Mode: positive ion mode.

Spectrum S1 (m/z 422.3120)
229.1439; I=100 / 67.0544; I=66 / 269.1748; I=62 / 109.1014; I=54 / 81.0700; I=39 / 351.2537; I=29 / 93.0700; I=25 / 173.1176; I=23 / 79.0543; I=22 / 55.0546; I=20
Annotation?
Probably MG 18:1;O3, C21H40O7, as [M+NH4]+. tR 5.5 min.
Fragment ions: 351.2537 = C21H35O4+ loss of H9NO3 | 229.1439 = C12H21O4+ loss of C9H23NO3 | 173.1176 = C9H17O3+ | 109.1014 = C8H13+ | 93.0700 = C7H9+ | 81.0700 = C6H9+ | 79.0543 = C6H7+ | 67.0544 = C5H7+ | 55.0546 = C4H7+

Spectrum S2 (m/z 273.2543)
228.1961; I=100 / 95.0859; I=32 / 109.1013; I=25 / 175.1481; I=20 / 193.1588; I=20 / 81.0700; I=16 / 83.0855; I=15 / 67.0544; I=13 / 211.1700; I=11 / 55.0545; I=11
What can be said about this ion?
Tentative composition C15H33N2O2+. A better scan would help confirm this. tR 6.0 min.
Fragment ions: 228.1961 = C13H26NO2+ loss of C2H7N | 109.1013 = C8H13+ loss of C7H20N2O2 | 95.0859 = C7H11+ loss of C8H22N2O2 | 83.0855 = C6H11+ loss of C9H22N2O2 | 81.0700 = C6H9+ loss of C9H24N2O2 | 67.0544 = C5H7+ | 55.0545 = C4H7+

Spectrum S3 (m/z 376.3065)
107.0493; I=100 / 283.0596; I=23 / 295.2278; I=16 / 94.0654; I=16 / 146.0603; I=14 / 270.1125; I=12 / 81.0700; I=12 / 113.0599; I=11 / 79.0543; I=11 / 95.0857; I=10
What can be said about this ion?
Tentative composition C20H42NO5+. tR 6.2 min.
Fragment ions: 295.2278 = C18H31O3+ loss of C2H11NO2 | 113.0599 = C6H9O2+ | 107.0493 = C7H7O+ | 95.0857 = C7H11+ | 81.0700 = C6H9+ | 79.0543 = C6H7+
Possible structures for C20H38O5 [M+NH4]+ (probability): 11,13-dimethoxy-12-hydroxy-9-octadecenoic acid, CCCCCC(OC)C(O)C(C=CCCCCCCCC(=O)O)OC (0.07) | 9,10-dimethoxy-13-hydroxy-11-octadecenoic acid, CCCCCC(O)C=CC(OC)C(CCCCCCCC(=O)O)OC (0.06) | 9,13-dihydroxy-12-ethoxy-10-octadecenoic acid, CCCCCC(O)C(C=CC(O)CCCCCCCC(=O)O)OCC (0.03) | other (0.84)

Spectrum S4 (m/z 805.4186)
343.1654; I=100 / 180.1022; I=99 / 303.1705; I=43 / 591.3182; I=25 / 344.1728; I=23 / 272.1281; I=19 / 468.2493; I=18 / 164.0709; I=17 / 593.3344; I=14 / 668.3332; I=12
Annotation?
No annotation. tR 5.7 min.

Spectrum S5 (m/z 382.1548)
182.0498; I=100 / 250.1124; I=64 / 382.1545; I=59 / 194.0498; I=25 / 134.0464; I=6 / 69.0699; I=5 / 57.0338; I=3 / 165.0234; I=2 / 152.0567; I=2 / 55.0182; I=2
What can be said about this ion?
Likely CSc1nc(NCC=C(C)C)c2ncn(C3OC(CO)C(O)C3O)c2n1 (C16H23N5O4S, [M+H]+). Class: Purine nucleosides. tR 5.6 min.
Fragment ions: 382.1545 = C16H24N5O4S+ precursor | 250.1124 = C11H16N5S+ (*n1cnc2c(NCC=C(C)C)nc(SC)nc21) | 194.0498 = C7H8N5S+ loss of C9H16O4 | 182.0498 = C6H8N5S+ | 134.0464 = C5H4N5+ | 69.0699 = C5H9+ (*CC=C(C)C)
Possible structures for C16H23N5O4S [M+H]+ (probability): CSc1nc(NCC=C(C)C)c2ncn(C3OC(CO)C(O)C3O)c2n1 (0.78) | other (0.22)

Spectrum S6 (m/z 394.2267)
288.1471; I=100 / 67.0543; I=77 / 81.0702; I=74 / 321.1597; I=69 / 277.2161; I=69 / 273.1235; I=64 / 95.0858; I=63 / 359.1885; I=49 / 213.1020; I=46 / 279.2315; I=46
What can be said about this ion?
The ion is C18H36NO6S+. A better scan would help confirm this. tR 6.1 min.
Fragment ions: 359.1885 = C18H31O5S+ loss of H2O + NH3 | 95.0858 = C7H11+ | 81.0702 = C6H9+ | 67.0543 = C5H7+

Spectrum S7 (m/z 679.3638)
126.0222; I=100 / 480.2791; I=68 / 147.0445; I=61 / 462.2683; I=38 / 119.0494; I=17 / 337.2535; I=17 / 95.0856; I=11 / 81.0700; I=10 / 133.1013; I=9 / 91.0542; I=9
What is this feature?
Ion C35H55N2O9S+, likely [M+NH4]+ of C35H51NO9S; structure open. tR 6.3 min.
Fragment ions: 480.2791 = C26H42NO5S+ loss of C9H13NO4 | 462.2683 = C26H40NO4S+ | 147.0445 = C9H7O2+ | 133.1013 = C10H13+ | 126.0222 = C2H8NO3S+ | 119.0494 = C8H7O+ | 95.0856 = C7H11+ | 91.0542 = C7H7+ | 81.0700 = C6H9+
Possible structures for C35H51NO9S [M+NH4]+ (probability): CC(CCC(=O)NCCS(=O)(=O)O)C1CCC2C3C(O)C(O)C4CC(OC(=O)C=Cc5ccc(O)cc5)CCC4(C)C3CCC12C (in silico) (0.11) | other (0.89)

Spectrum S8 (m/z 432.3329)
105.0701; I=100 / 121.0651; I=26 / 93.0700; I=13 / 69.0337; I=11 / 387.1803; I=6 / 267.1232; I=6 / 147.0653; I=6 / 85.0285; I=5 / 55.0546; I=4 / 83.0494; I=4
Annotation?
Tentative composition C23H46NO6+. This ion alone may not settle the call. tR 6.3 min.
Fragment ions: 147.0653 = C6H11O4+ | 121.0651 = C8H9O+ | 105.0701 = C8H9+ | 93.0700 = C7H9+ | 85.0285 = C4H5O2+ | 69.0337 = C4H5O+ | 55.0546 = C4H7+

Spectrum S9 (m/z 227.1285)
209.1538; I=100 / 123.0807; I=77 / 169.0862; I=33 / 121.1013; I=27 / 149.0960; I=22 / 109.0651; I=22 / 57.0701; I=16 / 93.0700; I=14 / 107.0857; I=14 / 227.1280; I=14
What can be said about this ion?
Ion C12H19O4+, likely [M+H]+ of C12H18O4; structure open. tR 5.8 min.
Fragment ions: 227.1280 = C12H19O4+ precursor | 169.0862 = C9H13O3+ loss of C3H6O | 149.0960 = C10H13O+ loss of C2H6O3 | 123.0807 = C8H11O+ loss of C4H8O3 | 121.1013 = C9H13+ loss of C3H6O4 | 109.0651 = C7H9O+ loss of C5H10O3 | 107.0857 = C8H11+ loss of C4H8O4 | 93.0700 = C7H9+ loss of C5H10O4 | 57.0701 = C4H9+ loss of C8H10O4

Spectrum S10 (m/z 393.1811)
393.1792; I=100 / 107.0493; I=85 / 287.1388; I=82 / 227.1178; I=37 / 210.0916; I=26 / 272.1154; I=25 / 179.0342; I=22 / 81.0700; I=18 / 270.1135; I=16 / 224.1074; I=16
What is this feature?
Tentative composition C23H25N2O4+. A better scan would help confirm this. tR 6.1 min.
Fragment ions: 393.1792 = C23H25N2O4+ precursor | 287.1388 = C16H19N2O3+ loss of C7H6O | 272.1154 = C15H16N2O3+• | 270.1135 = C16H16NO3+ loss of C7H9NO | 227.1178 = C14H15N2O+ loss of C9H10O3 | 224.1074 = C15H14NO+ loss of C8H11NO3 | 210.0916 = C14H12NO+ loss of C9H13NO3 | 179.0342 = C9H7O4+ | 107.0493 = C7H7O+ | 81.0700 = C6H9+

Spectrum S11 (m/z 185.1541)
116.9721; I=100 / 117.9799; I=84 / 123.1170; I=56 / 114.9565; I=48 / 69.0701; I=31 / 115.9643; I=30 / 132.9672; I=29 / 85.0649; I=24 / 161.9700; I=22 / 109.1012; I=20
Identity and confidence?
Ion C11H21O2+, likely [M+H]+ of C11H20O2; structure open. Much of the strong signal is not assigned to this ion. tR 5.7 min.

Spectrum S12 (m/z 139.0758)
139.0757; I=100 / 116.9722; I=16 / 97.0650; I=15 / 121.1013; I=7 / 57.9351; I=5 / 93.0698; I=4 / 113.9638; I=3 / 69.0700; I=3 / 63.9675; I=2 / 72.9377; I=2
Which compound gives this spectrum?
The ion is C8H11O2+. A better scan would help confirm this. tR 5.6 min.

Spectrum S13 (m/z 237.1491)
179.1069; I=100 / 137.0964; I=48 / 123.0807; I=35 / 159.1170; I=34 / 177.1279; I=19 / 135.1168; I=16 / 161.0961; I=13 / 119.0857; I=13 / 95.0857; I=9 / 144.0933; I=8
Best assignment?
Ion C14H21O3+, likely [M+H]+ of C14H20O3; structure open. tR 5.8 min.
Fragment ions: 179.1069 = C11H15O2+ loss of C3H6O | 177.1279 = C12H17O+ loss of C2H4O2 | 161.0961 = C11H13O+ loss of C3H8O2 | 159.1170 = C12H15+ loss of C2H6O3 | 137.0964 = C9H13O+ loss of C5H8O2 | 135.1168 = C10H15+ loss of C4H6O3 | 123.0807 = C8H11O+ loss of C6H10O2 | 119.0857 = C9H11+ loss of C5H10O3 | 95.0857 = C7H11+ loss of C7H10O3
Possible structures for C14H20O3 [M+H]+ (probability): CC(=O)C=C(C)C12OOC(C=C1C)CC2(C)C (0.47) | CC(=O)C=C(C)C12OC1(C)C1OC1CC2(C)C (0.12) | 4-[5-(4-oxopentan-2-yl)furan-2-yl]pentan-2-one, CC(=O)CC(C)c1ccc(C(C)CC(C)=O)o1 (0.10) | other (0.31)

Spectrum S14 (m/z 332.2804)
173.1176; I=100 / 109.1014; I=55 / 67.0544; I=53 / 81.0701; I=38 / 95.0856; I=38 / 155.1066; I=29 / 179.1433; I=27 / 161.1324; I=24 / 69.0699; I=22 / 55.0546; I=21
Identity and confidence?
Ion C18H38NO4+, likely [M+NH4]+ of C18H34O4; structure open. tR 6.4 min.
Fragment ions: 179.1433 = C12H19O+ loss of C6H19NO3 | 173.1176 = C9H17O3+ loss of C9H21NO | 161.1324 = C12H17+ loss of C6H21NO4 | 155.1066 = C9H15O2+ loss of C9H23NO2 | 109.1014 = C8H13+ | 95.0856 = C7H11+ | 81.0701 = C6H9+ | 69.0699 = C5H9+ | 67.0544 = C5H7+ | 55.0546 = C4H7+

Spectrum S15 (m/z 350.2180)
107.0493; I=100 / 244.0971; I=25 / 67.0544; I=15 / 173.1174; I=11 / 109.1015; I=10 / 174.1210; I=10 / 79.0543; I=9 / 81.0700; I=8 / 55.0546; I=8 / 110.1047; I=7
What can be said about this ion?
Tentative composition C16H32NO7+. This spectrum alone may not be enough to confirm it. tR 5.7 min.
Fragment ions: 173.1174 = C9H17O3+ loss of C7H15NO4 | 109.1015 = C8H13+ | 107.0493 = C7H7O+ | 81.0700 = C6H9+ | 79.0543 = C6H7+ | 67.0544 = C5H7+ | 55.0546 = C4H7+

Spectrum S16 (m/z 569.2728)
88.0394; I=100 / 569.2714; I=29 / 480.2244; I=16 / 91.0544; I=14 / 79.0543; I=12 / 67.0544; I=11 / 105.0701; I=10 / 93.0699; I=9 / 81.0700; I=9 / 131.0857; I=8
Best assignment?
Ion C28H45N2O6S2+, likely [M+H]+ of C28H44N2O6S2; structure open. tR 6.1 min.
Fragment ions: 569.2714 = C28H45N2O6S2+ precursor | 480.2244 = C25H38NO4S2+ loss of C3H7NO2 | 131.0857 = C10H11+ | 105.0701 = C8H9+ | 93.0699 = C7H9+ | 91.0544 = C7H7+ | 88.0394 = C3H6NO2+ | 81.0700 = C6H9+ | 79.0543 = C6H7+ | 67.0544 = C5H7+

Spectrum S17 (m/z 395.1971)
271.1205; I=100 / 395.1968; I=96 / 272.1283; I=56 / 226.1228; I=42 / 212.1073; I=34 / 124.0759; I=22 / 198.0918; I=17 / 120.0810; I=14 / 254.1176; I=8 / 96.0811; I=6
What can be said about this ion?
Tentative formulas, best first: C23H27N2O4+, score 0.87. If right, neutral C23H26N2O4, [M+H]+. Under C23H27N2O4+: peaks explained: 272.1283 C16H18NO3+, 254.1176 C16H16NO2+, 226.1228 C15H16NO+, 212.1073 C14H14NO+, 198.0918 C13H12NO+, 124.0759 C7H10NO+, 120.0810 C8H10N+, 96.0811 C6H10N+. tR 5.6 min.

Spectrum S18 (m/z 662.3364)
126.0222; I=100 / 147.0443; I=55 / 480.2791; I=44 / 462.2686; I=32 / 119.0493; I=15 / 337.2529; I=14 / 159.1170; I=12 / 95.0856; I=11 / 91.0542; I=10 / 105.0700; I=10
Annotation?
Ion C35H52NO9S+, likely [M+H]+ of C35H51NO9S; structure open. tR 6.3 min.
Fragment ions: 480.2791 = C26H42NO5S+ loss of C9H10O4 | 337.2529 = C24H33O+ | 159.1170 = C12H15+ | 147.0443 = C9H7O2+ | 126.0222 = C2H8NO3S+ | 119.0493 = C8H7O+ | 105.0700 = C8H9+ | 95.0856 = C7H11+ | 91.0542 = C7H7+

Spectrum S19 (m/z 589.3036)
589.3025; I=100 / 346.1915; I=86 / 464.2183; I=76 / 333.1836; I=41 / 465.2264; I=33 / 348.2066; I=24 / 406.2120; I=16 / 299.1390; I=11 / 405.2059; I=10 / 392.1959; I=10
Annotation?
Ion C33H41N4O6+, likely [M+H]+ of C33H40N4O6; structure open. tR 5.5 min.
Fragment ions: 589.3025 = C33H41N4O6+ precursor | 464.2183 = C26H30N3O5+ loss of C7H11NO | 406.2120 = C24H28N3O3+ loss of C9H13NO3 | 405.2059 = C26H29O4+ loss of C7H12N4O2 | 392.1959 = C23H26N3O3+ loss of C10H15NO3 | 348.2066 = C22H26N3O+ | 346.1915 = C22H24N3O+ | 333.1836 = C21H23N3O+• | 299.1390 = C17H19N2O3+
Possible structures for C33H40N4O6 [M+H]+ (probability): CC=C1C(=CC2=NC(=Cc3[nH]c(CC4NC(=O)C(CC)=C4C)c(C)c3CCC(=O)O)C(CCC(=O)O)=C2C)NC(=O)C1C (in silico) (0.10) | other (0.90)

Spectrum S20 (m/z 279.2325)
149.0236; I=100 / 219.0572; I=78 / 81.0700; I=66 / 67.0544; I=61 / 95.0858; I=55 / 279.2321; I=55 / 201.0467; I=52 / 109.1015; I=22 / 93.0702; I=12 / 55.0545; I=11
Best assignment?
The ion is C18H31O2+. tR 5.9 min.

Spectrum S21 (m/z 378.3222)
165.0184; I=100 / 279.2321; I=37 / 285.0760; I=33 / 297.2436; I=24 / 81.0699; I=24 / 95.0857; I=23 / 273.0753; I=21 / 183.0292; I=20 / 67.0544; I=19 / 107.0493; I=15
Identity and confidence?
Tentative composition C20H44NO5+. A better scan would help confirm this. tR 5.9 min.

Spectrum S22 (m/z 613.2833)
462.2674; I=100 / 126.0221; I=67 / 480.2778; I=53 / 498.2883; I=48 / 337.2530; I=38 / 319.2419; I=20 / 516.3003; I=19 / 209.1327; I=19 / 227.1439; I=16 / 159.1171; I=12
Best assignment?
The ion is C26H49N2O10S2+. tR 5.7 min.
Fragment ions: 516.3003 = C26H46NO7S+ loss of H3NO3S | 227.1439 = C16H19O+ | 159.1171 = C12H15+ | 126.0221 = C2H8NO3S+

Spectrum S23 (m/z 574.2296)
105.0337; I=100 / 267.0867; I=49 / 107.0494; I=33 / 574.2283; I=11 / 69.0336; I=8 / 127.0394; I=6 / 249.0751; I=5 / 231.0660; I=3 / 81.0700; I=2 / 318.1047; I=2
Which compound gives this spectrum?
Ion C29H36NO11+, likely [M+NH4]+ of C29H32O11; structure open. tR 5.5 min.
Fragment ions: 574.2283 = C29H36NO11+ precursor | 267.0867 = C13H15O6+ | 249.0751 = C13H13O5+ | 127.0394 = C6H7O3+ | 107.0494 = C7H7O+ | 105.0337 = C7H5O+ | 69.0336 = C4H5O+

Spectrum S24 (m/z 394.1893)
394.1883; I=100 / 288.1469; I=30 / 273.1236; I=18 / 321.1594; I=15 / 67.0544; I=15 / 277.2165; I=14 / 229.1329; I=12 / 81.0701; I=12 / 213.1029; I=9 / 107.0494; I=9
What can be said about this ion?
Fragments with one fitting formula: 107.0494 C7H7O+, 81.0701 C6H9+, 67.0544 C5H7+. tR 6.2 min.

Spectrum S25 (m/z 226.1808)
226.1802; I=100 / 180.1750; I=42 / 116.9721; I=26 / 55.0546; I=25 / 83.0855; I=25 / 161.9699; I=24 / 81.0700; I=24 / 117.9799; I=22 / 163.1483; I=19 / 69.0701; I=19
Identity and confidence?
Tentative composition C13H24NO2+. tR 5.6 min.
Fragment ions: 226.1802 = C13H24NO2+ precursor | 180.1750 = C12H22N+ loss of CH2O2 | 163.1483 = C12H19+ loss of CH5NO2 | 83.0855 = C6H11+ loss of C7H13NO2 | 81.0700 = C6H9+ loss of C7H15NO2 | 69.0701 = C5H9+ loss of C8H15NO2 | 55.0546 = C4H7+ loss of C9H17NO2
Possible structures for C13H25NO3 [M+H-H2O]+ (probability): 13-amino-13-oxotridecanoic acid, NC(=O)CCCCCCCCCCCC(=O)O (in silico) (0.11) | other (0.89)

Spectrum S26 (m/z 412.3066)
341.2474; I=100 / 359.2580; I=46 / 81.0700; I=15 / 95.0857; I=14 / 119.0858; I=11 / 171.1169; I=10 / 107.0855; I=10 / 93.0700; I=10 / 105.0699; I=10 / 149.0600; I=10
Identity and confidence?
[M+NH4]+ of C23H38O5; best candidate, uncertain: Norcholic acid, CC(CC(=O)O)C1CCC2C3C(O)CC4CC(O)CCC4(C)C3CC(O)C12C. Class: Steroids and steroid derivatives. tR 5.9 min.
Fragment ions: 359.2580 = C23H35O3+ loss of 2 H2O + NH3 | 341.2474 = C23H33O2+ loss of H9NO3 | 171.1169 = C13H15+ | 149.0600 = C9H9O2+ | 119.0858 = C9H11+ | 107.0855 = C8H11+ | 105.0699 = C8H9+ | 95.0857 = C7H11+ | 93.0700 = C7H9+ | 81.0700 = C6H9+
Possible structures for C23H38O5 [M+NH4]+ (probability): Norcholic acid, CC(CC(=O)O)C1CCC2C3C(O)CC4CC(O)CCC4(C)C3CC(O)C12C (0.51) | CC(CCC(=O)O)C1CCC2C1C(O)CC1C2C(O)CC2CC(O)CCC21C (0.08) | CC(CCC(=O)O)C1CCC2C3C(O)CC4CC(O)CCC4C3CC(O)C12C (0.05) | Noravicholic acid, CC(CC(=O)O)C1C(O)CC2C3C(O)CC4CC(O)CCC4(C)C3CCC21C (0.04) | CC(CCC(=O)O)C1C(O)CC2C1CCC1C2C(O)CC2CC(O)CCC21C (0.04) | other (0.28)

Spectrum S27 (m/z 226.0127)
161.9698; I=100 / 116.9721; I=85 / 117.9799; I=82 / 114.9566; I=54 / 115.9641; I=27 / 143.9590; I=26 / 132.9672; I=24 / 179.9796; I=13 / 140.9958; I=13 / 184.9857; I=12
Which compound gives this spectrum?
Likely inorganic or metal-containing ion. tR 6.4 min.

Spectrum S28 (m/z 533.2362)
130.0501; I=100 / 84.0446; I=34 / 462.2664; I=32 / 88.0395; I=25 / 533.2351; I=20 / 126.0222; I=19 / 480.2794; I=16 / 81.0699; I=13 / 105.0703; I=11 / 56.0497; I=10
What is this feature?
Fragments with one fitting formula: 130.0501 C5H8NO3+, 105.0703 C8H9+, 88.0395 C3H6NO2+, 84.0446 C4H6NO+, 81.0699 C6H9+, 56.0497 C3H6N+. Often a marker: 84.0446 (glutamate or glutamine fragment); isomers are possible. tR 5.9 min.

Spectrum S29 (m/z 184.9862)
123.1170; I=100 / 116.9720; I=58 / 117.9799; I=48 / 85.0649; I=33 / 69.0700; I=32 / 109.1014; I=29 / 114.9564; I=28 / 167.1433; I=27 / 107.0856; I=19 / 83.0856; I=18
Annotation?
Likely inorganic or metal-containing ion. A better scan would help confirm this. tR 5.8 min.

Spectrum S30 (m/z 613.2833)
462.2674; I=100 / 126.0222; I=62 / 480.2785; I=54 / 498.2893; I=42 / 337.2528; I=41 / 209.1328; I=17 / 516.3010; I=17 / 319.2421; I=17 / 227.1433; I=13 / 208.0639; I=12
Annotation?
The ion is C26H49N2O10S2+. Class: Steroids and steroid derivatives. tR 6.4 min.
Fragment ions: 516.3010 = C26H46NO7S+ loss of H3NO3S | 227.1433 = C16H19O+ | 208.0639 = C7H14NO4S+ | 126.0222 = C2H8NO3S+

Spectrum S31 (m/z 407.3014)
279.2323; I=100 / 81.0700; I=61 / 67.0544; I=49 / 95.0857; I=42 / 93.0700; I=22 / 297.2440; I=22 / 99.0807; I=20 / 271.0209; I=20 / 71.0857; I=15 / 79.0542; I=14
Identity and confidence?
Ion C21H43O7+, likely [M+H]+ of C21H42O7; structure open. tR 5.7 min.
Fragment ions: 297.2440 = C18H33O3+ loss of C3H10O4 | 279.2323 = C18H31O2+ loss of C3H12O5 | 99.0807 = C6H11O+ | 95.0857 = C7H11+ | 93.0700 = C7H9+ | 81.0700 = C6H9+ | 79.0542 = C6H7+ | 71.0857 = C5H11+ | 67.0544 = C5H7+

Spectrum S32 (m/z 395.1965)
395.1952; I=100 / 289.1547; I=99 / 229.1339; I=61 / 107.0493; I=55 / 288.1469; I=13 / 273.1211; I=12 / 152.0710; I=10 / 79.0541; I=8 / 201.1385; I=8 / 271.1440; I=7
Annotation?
Ion C23H27N2O4+, likely [M+H]+ of C23H26N2O4; structure open. tR 6.2 min.
Fragment ions: 395.1952 = C23H27N2O4+ precursor | 289.1547 = C16H21N2O3+ loss of C7H6O | 288.1469 = C16H20N2O3+• | 271.1440 = C16H19N2O2+ loss of C7H8O2 | 229.1339 = C14H17N2O+ loss of C9H10O3 | 201.1385 = C13H17N2+ loss of C10H10O4 | 152.0710 = C8H10NO2+ | 107.0493 = C7H7O+ | 79.0541 = C6H7+

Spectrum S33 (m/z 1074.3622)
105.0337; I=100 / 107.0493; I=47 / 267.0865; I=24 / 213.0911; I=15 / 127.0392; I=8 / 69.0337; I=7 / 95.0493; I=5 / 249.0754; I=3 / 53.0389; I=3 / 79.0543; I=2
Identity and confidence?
Fragments with one fitting formula: 127.0392 C6H7O3+, 107.0493 C7H7O+, 69.0337 C4H5O+. tR 6.4 min.

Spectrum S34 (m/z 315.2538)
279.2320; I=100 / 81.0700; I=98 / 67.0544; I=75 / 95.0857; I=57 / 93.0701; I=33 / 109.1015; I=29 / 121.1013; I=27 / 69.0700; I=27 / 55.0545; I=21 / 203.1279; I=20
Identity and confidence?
Tentatively the lipid FA 18:1;O2 (C18H34O4, [M+H]+). tR 5.9 min.
Fragment ions: 279.2320 = C18H31O2+ loss of 2 H2O | 203.1279 = C10H19O4+ loss of C8H16 | 121.1013 = C9H13+ loss of C9H22O4 | 109.1015 = C8H13+ | 95.0857 = C7H11+ | 93.0701 = C7H9+ | 81.0700 = C6H9+ | 69.0700 = C5H9+ | 67.0544 = C5H7+ | 55.0545 = C4H7+

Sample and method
Organism: Mus musculus
Instrument: Q Exactive
Study: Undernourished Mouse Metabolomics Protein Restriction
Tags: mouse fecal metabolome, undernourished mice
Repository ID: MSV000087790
